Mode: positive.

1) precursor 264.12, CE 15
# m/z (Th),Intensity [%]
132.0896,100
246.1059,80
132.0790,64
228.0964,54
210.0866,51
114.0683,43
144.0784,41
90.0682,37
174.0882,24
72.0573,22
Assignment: Reads as magnesium adduct ion (MgC13H20O4+). Confidence 0.56. RT 1.2 min.

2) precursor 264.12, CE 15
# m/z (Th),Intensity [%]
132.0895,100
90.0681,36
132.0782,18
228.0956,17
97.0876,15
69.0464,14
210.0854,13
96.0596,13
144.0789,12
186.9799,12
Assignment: Unknown. RT 4.8 min.

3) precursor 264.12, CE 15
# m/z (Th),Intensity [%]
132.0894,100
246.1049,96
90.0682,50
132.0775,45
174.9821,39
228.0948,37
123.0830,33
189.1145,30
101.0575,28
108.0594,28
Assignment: No annotation. RT 6.2 min.

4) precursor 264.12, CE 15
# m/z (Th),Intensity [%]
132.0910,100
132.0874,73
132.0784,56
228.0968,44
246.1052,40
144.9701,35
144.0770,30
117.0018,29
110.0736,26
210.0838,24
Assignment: Not annotated. RT 6.9 min.

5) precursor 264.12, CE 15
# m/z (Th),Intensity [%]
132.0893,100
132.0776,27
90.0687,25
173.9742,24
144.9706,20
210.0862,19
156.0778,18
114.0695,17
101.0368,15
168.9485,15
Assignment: No confident match or formula. RT 7.3 min.

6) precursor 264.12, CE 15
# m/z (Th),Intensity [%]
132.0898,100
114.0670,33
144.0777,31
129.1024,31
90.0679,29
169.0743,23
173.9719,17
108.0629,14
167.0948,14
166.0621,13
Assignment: Fragments with one fitting formula: 129.1024 C6H13N2O+. RT 9.2 min.

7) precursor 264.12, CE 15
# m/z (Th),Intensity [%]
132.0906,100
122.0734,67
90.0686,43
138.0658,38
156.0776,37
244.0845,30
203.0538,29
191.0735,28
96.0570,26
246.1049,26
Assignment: Unknown. RT 10.2 min.

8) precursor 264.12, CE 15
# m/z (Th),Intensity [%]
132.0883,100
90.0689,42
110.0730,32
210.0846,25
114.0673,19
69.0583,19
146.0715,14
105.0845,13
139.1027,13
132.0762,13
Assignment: Unknown. RT 13.0 min.

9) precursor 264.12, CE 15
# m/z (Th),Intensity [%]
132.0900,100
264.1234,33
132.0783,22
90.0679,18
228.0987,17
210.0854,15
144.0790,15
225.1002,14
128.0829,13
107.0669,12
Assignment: Not annotated. RT 13.4 min.

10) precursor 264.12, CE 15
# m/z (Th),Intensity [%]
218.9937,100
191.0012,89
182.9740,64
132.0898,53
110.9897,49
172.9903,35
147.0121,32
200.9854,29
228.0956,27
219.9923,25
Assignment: Likely inorganic or metal-containing ion. A better scan would help confirm this. Confidence 0.78. RT 14.5 min.

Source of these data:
Mass spectrometer: Waters SYNAPT G2-S
